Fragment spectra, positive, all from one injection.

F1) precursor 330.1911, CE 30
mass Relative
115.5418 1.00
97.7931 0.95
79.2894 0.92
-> Tentative composition C16H28NO6+. This scan alone may not settle the call. Some main peaks are unassigned, so the spectrum may be mixed. The spectrum may be mixed. Retention 17.0 min.

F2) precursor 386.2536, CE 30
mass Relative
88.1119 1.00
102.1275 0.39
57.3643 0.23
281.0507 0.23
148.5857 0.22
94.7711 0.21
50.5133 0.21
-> Tentative composition C20H36NO6+. Another ion of the same compound would help confirm this. The spectrum may be mixed. Retention 17.0 min.
Peak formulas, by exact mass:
88.1119 C5H14N+
102.1275 C6H16N+

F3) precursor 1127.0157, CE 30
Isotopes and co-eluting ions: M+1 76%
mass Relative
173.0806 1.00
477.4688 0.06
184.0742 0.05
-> Tentative composition C68H136NO10+. Retention 17.0 min.
Peak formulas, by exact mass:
173.0806 C8H13O4+

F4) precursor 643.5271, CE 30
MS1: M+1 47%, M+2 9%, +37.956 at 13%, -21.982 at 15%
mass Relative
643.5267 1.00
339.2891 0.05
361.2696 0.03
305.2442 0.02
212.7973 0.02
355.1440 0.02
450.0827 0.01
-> C39H72NaO5+; most likely C39H72O5 as [M+Na]+. No structure assigned. Retention 17.0 min.
Peak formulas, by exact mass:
305.2442 C18H34NaO2+
339.2891 C21H39O3+
361.2696 C21H38NaO3+
643.5267 C39H72NaO5+ precursor

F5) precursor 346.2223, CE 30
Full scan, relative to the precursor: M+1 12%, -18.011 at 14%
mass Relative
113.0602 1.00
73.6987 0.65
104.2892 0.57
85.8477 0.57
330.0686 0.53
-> Ion formula C17H32NO6+; adduct and structure open. This scan alone may not settle the call. Some main peaks are unassigned, so the spectrum may be mixed. Retention 17.0 min.

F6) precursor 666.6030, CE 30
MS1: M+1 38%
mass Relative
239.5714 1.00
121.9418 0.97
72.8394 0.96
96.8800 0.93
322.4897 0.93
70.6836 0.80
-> Tentative composition C41H80NO5+. This scan alone may not settle the call. Some main peaks are unassigned, so the spectrum may be mixed. Retention 17.0 min.

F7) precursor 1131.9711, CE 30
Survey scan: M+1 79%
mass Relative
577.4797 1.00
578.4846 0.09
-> Ion formula C68H132NaO10+; adduct and structure open. Another ion of the same compound would help confirm this. Some main peaks are unassigned, so the spectrum may be mixed. Retention 17.0 min.

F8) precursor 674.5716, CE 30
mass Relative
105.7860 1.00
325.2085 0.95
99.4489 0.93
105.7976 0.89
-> Tentative composition C42H76NO5+. This scan alone may not settle the call. Some main peaks are unassigned, so the spectrum may be mixed. Retention 17.0 min.

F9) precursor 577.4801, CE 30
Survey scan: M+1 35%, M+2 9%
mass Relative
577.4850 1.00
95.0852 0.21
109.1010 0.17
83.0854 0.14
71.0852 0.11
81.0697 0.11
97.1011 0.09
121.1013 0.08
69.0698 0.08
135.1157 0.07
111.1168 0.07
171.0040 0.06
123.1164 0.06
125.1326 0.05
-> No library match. Ranked ion formulas (unconfirmed): C34H66NaO5+ (score 0.24, explains 83%); C40H65S+ (score 0.09, explains 83%). Small ions: 125.1326 C9H17+, 123.1164 C9H15+, 121.1013 C9H13+, 111.1168 C8H15+, 109.1010 C8H13+, 97.1011 C7H13+, 95.0852 C7H11+, 83.0854 C6H11+, 81.0697 C6H9+, 71.0852 C5H11+, 69.0698 C5H9+. Retention 17.0 min.

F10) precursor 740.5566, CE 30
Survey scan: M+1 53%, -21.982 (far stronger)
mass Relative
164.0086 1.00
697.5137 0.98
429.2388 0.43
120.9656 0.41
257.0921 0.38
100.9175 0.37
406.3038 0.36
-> Probably PE O-35:1, C40H80NO7P, as [M+Na]+. This scan alone may not settle the call. Retention 17.0 min.
Peak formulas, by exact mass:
164.0086 C2H8NNaO4P+
697.5137 C38H75NaO7P+ (C2H5N lost)

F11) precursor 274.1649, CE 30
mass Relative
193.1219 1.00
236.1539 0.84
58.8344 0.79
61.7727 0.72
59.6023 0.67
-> Tentative composition C13H24NO5+. This scan alone may not settle the call. The spectrum may be mixed. Retention 17.0 min.

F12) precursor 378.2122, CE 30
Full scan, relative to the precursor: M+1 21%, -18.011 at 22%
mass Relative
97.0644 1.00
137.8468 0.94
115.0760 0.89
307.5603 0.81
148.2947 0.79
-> Tentative composition C17H32NO8+. This scan alone may not settle the call. Some main peaks are unassigned, so the spectrum may be mixed. Retention 17.0 min.

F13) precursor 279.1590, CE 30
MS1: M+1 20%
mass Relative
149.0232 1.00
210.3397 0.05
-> Ion formula C16H23O4+; adduct and structure open. Likely class: Benzene and substituted derivatives. This scan alone may not settle the call. Retention 17.0 min.
Candidates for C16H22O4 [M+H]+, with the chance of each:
Diisobutyl phthalate, CC(C)COC(=O)c1ccccc1C(=O)OCC(C)C 0.23
Dibutyl phthalate, CCCCOC(=O)c1ccccc1C(=O)OCCCC 0.11
other 0.66
Peak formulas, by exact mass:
149.0232 C8H5O3+ (C8H18O lost)

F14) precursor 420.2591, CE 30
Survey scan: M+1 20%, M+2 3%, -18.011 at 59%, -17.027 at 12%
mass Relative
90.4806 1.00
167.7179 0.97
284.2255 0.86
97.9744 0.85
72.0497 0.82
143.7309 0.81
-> Tentative composition C20H38NO8+. This scan alone may not settle the call. Some main peaks are unassigned, so the spectrum may be mixed. Retention 17.0 min.

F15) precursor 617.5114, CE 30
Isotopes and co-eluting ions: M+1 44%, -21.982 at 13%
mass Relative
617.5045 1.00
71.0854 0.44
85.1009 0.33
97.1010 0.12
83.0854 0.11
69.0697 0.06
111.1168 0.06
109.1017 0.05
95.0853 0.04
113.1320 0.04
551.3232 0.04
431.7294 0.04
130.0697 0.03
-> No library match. Ranked ion formulas (unconfirmed): C43H69S+ (score 0.53, explains 78%); C37H70NaO5+ (score 0.41, explains 78%). Top candidate: [M+H]+ of C43H68S. If C43H69S+: fragment formulas: 113.1320 C8H17+, 111.1168 C8H15+, 109.1017 C8H13+, 97.1010 C7H13+, 95.0853 C7H11+, 85.1009 C6H13+, 83.0854 C6H11+, 71.0854 C5H11+, 69.0697 C5H9+. Retention 17.0 min.

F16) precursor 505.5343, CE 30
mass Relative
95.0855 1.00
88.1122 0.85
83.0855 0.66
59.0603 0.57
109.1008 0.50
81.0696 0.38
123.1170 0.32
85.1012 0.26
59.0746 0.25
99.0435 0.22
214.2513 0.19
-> Tentative composition C35H69O+. Another ion of the same compound would help confirm this. The spectrum may be mixed. Retention 17.0 min.
Peak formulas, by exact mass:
81.0696 C6H9+
83.0855 C6H11+
85.1012 C6H13+
95.0855 C7H11+
109.1008 C8H13+
123.1170 C9H15+

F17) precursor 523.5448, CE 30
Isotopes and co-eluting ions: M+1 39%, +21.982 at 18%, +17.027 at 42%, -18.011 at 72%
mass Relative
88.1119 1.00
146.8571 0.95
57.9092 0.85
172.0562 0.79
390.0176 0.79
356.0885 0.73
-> Tentative composition C35H71O2+. This scan alone may not settle the call. Some main peaks are unassigned, so the spectrum may be mixed. Retention 17.0 min.

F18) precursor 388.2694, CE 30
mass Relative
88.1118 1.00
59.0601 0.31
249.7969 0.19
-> Tentative composition C20H38NO6+. Another ion of the same compound would help confirm this. The spectrum may be mixed. Retention 17.0 min.
Peak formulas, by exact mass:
88.1118 C5H14N+

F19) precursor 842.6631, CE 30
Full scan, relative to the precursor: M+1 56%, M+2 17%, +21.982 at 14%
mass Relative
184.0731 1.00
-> C48H93NO8P+; most likely C48H92NO8P as [M+H]+. No structure assigned. Retention 17.0 min.
Peak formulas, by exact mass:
184.0731 C5H15NO4P+

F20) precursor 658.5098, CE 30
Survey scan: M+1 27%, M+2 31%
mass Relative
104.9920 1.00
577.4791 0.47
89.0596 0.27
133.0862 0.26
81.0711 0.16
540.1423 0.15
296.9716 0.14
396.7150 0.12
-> Ion formula C33H72NO11+; adduct and structure open. This scan alone may not settle the call. Some main peaks are unassigned, so the spectrum may be mixed. Retention 17.0 min.

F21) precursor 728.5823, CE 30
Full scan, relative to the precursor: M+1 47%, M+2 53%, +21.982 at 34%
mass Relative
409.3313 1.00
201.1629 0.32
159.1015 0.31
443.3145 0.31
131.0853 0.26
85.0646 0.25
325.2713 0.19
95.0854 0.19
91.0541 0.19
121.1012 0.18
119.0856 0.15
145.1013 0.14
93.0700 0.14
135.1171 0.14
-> Tentative composition C45H78NO6+. Retention 17.0 min.
Peak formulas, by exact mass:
85.0646 C5H9O+
91.0541 C7H7+
93.0700 C7H9+
95.0854 C7H11+
119.0856 C9H11+
121.1012 C9H13+
131.0853 C10H11+
135.1171 C10H15+
145.1013 C11H13+
159.1015 C8H15O3+
201.1629 C15H21+
409.3313 C25H45O4+
443.3145 C28H43O4+

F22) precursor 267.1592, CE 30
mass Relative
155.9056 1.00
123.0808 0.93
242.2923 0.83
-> Tentative composition C15H23O4+. This scan alone may not settle the call. The spectrum may be mixed. Retention 17.0 min.

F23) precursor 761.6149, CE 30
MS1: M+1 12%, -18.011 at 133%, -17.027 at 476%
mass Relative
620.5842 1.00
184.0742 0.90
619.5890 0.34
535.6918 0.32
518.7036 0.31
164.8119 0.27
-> Ion formula C42H86N2O7P+; adduct and structure open. Another ion of the same compound would help confirm this. Retention 17.0 min.

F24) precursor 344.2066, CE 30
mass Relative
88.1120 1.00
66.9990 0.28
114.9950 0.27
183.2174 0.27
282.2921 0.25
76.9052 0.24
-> Tentative composition C17H30NO6+. Another ion of the same compound would help confirm this. Some main peaks are unassigned, so the spectrum may be mixed. The spectrum may be mixed. Retention 17.0 min.

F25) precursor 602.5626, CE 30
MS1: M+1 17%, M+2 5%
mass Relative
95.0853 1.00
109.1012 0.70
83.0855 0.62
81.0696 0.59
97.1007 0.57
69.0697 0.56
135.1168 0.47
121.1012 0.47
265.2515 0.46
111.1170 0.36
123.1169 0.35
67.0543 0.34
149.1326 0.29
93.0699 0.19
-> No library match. No confident formula. Small ions: 149.1326 C11H17+, 135.1168 C10H15+, 123.1169 C9H15+, 121.1012 C9H13+, 111.1170 C8H15+, 109.1012 C8H13+, 97.1007 C7H13+, 95.0853 C7H11+, 93.0699 C7H9+, 83.0855 C6H11+, 81.0696 C6H9+, 69.0697 C5H9+, 67.0543 C5H7+. Retention 17.0 min.

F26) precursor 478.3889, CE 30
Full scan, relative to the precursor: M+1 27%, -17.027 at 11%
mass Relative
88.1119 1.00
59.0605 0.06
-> Tentative composition C29H52NO4+. Likely class: Steroids and steroid derivatives. Retention 17.1 min.
Peak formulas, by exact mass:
88.1119 C5H14N+

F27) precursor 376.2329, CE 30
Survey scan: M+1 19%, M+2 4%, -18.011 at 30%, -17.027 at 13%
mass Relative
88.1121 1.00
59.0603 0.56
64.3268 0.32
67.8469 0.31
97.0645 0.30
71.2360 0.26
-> Tentative composition C18H34NO7+. This scan alone may not settle the call. Some main peaks are unassigned, so the spectrum may be mixed. Retention 17.1 min.

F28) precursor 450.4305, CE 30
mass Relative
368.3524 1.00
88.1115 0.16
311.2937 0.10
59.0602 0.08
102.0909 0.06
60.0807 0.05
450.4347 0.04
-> Tentative composition C29H56NO2+. The spectrum may be mixed. Retention 17.1 min.
Peak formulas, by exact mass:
60.0807 C3H10N+
88.1115 C5H14N+
102.0909 C5H12NO+
311.2937 C20H39O2+ (C9H17N lost)
368.3524 C23H46NO2+ (C6H10 lost)
450.4347 C29H56NO2+ precursor

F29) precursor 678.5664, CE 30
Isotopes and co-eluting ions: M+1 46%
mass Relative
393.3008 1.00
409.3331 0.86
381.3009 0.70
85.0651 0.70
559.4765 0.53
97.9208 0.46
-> Tentative composition C41H76NO6+. Retention 17.1 min.

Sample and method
MS platform: Thermo Orbitrap ID-X Tribrid
Study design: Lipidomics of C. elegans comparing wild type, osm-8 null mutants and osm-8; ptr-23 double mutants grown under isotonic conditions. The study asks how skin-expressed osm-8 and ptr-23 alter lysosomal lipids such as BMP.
Method: positive mode lipidomics, C18
Run type: pooled QC
Run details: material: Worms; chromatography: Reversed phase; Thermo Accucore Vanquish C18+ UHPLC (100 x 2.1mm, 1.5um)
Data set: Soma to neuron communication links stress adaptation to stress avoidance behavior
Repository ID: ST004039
